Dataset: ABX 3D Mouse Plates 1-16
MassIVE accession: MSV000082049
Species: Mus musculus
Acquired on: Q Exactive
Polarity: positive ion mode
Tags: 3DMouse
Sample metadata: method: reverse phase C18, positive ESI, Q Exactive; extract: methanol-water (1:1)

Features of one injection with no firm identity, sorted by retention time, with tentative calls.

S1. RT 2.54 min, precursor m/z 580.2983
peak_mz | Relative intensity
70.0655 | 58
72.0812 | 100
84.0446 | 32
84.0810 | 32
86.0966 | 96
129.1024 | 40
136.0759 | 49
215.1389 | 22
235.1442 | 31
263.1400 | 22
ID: Best ion formula, uncertain: C25H43N5NaO9+. This ion alone may not settle the call. (p = 0.57).
Peak formulas, by exact mass: 70.0655: C4H8N+; 72.0812: C4H10N+; 84.0446: C4H6NO+; 84.0810: C5H10N+; 86.0966: C5H12N+; 129.1024: C6H13N2O+; 136.0759: C8H10NO+; 215.1389: C10H19N2O3+; 235.1442: C13H19N2O2+

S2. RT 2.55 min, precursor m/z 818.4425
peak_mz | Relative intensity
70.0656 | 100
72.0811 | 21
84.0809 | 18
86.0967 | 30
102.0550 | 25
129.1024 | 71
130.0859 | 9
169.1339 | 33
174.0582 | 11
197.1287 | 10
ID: Tentatively CC(C)C(N)C(=O)NC(CC(=O)O)C(=O)N1CCCC1C(=O)NC(C(=O)NC(CC(N)=O)C(=O)NC(Cc1ccccc1)C(=O)NC(CCCCN)C(=O)O)C(C)C or a related isomer (C38H59N9O11, [M+H]+). (p = 0.58).
Candidates for C38H59N9O11 [M+H]+, with the chance of each: CC(C)C(N)C(=O)NC(CC(=O)O)C(=O)N1CCCC1C(=O)NC(C(=O)NC(CC(N)=O)C(=O)NC(Cc1ccccc1)C(=O)NC(CCCCN)C(=O)O)C(C)C 0.58; none of these 0.42
Peak formulas, by exact mass: 70.0656: C4H8N+; 72.0811: C4H10N+; 84.0809: C5H10N+; 86.0967: C5H12N+; 102.0550: C4H8NO2+; 129.1024: C6H13N2O+; 130.0859: C6H12NO2+; 169.1339: C9H17N2O+; 197.1287: C10H17N2O2+

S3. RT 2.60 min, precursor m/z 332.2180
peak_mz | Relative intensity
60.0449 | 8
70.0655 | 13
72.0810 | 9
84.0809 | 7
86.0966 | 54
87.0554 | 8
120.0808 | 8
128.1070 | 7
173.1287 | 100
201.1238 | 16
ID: Tentatively Ser-Ile-Leu, CCC(C)C(NC(=O)C(N)CO)C(=O)NC(CC(C)C)C(=O)O or a related isomer (C15H29N3O5, [M+H]+). (p = 0.51).
Candidates for C15H29N3O5 [M+H]+, with the chance of each: Ser-Ile-Ile, CCC(C)C(NC(=O)C(NC(=O)C(N)CO)C(C)CC)C(=O)O 0.16; Ser-Ile-Leu, CCC(C)C(NC(=O)C(N)CO)C(=O)NC(CC(C)C)C(=O)O 0.10; Ser-Leu-Leu, CC(C)CC(NC(=O)C(CC(C)C)NC(=O)C(N)CO)C(=O)O 0.04; Ser-Leu-Ile, CCC(C)C(NC(=O)C(CC(C)C)NC(=O)C(N)CO)C(=O)O 0.04; none of these 0.66
Peak formulas, by exact mass: 60.0449: C2H6NO+; 70.0655: C4H8N+; 72.0810: C4H10N+; 84.0809: C5H10N+; 86.0966: C5H12N+; 87.0554: C3H7N2O+; 120.0808: C8H10N+; 128.1070: C7H14NO+; 173.1287: C8H17N2O2+; 201.1238: C9H17N2O3+

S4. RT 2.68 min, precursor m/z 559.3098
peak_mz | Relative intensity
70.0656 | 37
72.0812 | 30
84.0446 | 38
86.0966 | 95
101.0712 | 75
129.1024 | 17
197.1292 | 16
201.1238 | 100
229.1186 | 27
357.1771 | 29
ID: Ion C24H43N6O9+, likely [M+H]+ of C24H42N6O9; structure open. (p = 0.81).
Candidates for C24H42N6O9 [M+H]+, with the chance of each: CC(C)CC(NC(=O)C(N)CC(=O)O)C(=O)NC(CCC(N)=O)C(=O)NC(CC(C)C)C(=O)NC(C)C(=O)O (in silico) 0.10; none of these 0.90
Peak formulas, by exact mass: 70.0656: C4H8N+; 72.0812: C4H10N+; 84.0446: C4H6NO+; 86.0966: C5H12N+; 101.0712: C4H9N2O+; 129.1024: C6H13N2O+; 197.1292: C10H17N2O2+; 201.1238: C9H17N2O3+; 229.1186: C10H17N2O4+; 357.1771: C15H25N4O6+

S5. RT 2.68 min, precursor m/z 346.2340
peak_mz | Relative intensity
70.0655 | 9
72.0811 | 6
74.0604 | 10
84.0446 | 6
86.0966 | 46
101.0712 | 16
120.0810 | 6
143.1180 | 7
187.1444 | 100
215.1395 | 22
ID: Tentatively Thr-Leu-Ile, CCC(C)C(NC(=O)C(CC(C)C)NC(=O)C(N)C(C)O)C(=O)O or a related isomer (C16H31N3O5, [M+H]+). (p = 0.52).
Candidates for C16H31N3O5 [M+H]+, with the chance of each: Thr-Ile-Ile, CCC(C)C(NC(=O)C(NC(=O)C(N)C(C)O)C(C)CC)C(=O)O 0.13; Thr-Ile-Leu, CCC(C)C(NC(=O)C(N)C(C)O)C(=O)NC(CC(C)C)C(=O)O 0.07; Thr-Leu-Ile, CCC(C)C(NC(=O)C(CC(C)C)NC(=O)C(N)C(C)O)C(=O)O 0.05; none of these 0.75
Peak formulas, by exact mass: 70.0655: C4H8N+; 72.0811: C4H10N+; 74.0604: C3H8NO+; 84.0446: C4H6NO+; 86.0966: C5H12N+; 101.0712: C4H9N2O+; 120.0810: C8H10N+; 143.1180: C7H15N2O+; 187.1444: C9H19N2O2+; 215.1395: C10H19N2O3+

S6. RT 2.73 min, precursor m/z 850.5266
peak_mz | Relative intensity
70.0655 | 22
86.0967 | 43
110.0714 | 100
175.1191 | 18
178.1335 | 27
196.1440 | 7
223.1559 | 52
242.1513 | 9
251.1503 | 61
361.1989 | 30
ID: Fragments with one fitting formula: 110.0714 C5H8N3+, 86.0967 C5H12N+, 70.0655 C4H8N+. Commonly read as 110.0714 (histidine immonium), 86.0967 (leucine or isoleucine immonium), 70.0655 (proline immonium), though other structures fit.

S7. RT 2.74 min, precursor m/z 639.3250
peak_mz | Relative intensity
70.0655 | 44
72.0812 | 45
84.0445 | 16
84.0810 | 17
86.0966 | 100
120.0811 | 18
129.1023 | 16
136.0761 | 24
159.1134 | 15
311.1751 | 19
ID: Ion C30H47N4O11+, likely [M+H]+ of C30H46N4O11; structure open. This scan alone may not settle the call. (p = 0.70).
Peak formulas, by exact mass: 70.0655: C4H8N+; 72.0812: C4H10N+; 84.0445: C4H6NO+; 84.0810: C5H10N+; 86.0966: C5H12N+; 120.0811: C8H10N+; 129.1023: C6H13N2O+; 136.0761: C8H10NO+; 159.1134: C7H15N2O2+; 311.1751: C19H23N2O2+

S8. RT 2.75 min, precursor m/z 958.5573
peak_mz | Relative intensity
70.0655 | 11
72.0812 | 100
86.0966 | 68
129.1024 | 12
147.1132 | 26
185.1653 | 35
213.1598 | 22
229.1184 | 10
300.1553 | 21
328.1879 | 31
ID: Ion C42H76N11O14+, likely [M+H]+ of C42H75N11O14; structure open. (p = 0.87).
Peak formulas, by exact mass: 70.0655: C4H8N+; 72.0812: C4H10N+; 86.0966: C5H12N+; 129.1024: C6H13N2O+; 147.1132: C6H15N2O2+; 185.1653: C10H21N2O+; 213.1598: C11H21N2O2+; 229.1184: C10H17N2O4+; 300.1553: C13H22N3O5+
